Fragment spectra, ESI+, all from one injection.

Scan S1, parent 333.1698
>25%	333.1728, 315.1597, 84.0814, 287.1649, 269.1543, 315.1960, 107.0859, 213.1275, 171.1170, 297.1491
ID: Precursor loses H2O to 315.1597, CH2O2 to 287.1649, CH2O2 + H2O to 269.1543, C6H10O5 to 171.1170. Small ions: 171.1170 C13H15+, 107.0859 C8H11+, 84.0814 C5H10N+. Possible markers: 84.0814 (lysine or pipecolate immonium). No confident formula. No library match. Eluted at 436 s.

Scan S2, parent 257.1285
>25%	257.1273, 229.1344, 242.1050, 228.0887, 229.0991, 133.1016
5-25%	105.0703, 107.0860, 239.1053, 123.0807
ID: Precursor loses CO to 229.1344. Small ions: 123.0807 C8H11O+, 107.0860 C8H11+, 105.0703 C8H9+. No confident formula. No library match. Eluted at 442 s.

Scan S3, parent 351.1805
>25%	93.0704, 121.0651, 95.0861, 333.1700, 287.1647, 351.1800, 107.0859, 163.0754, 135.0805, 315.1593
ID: Precursor loses H2O to 333.1700, 2 H2O to 315.1593, CH2O2 + H2O to 287.1647. Small ions: 135.0805 C9H11O+, 121.0651 C8H9O+, 107.0859 C8H11+, 95.0861 C7H11+, 93.0704 C7H9+. No confident formula. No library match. Eluted at 452 s.

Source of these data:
Source given for the study: environmental samples
Instrument: Q Exactive
Preparation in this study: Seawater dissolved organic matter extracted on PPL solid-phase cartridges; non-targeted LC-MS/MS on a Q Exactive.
Extract: PPL solid-phase extraction
Material: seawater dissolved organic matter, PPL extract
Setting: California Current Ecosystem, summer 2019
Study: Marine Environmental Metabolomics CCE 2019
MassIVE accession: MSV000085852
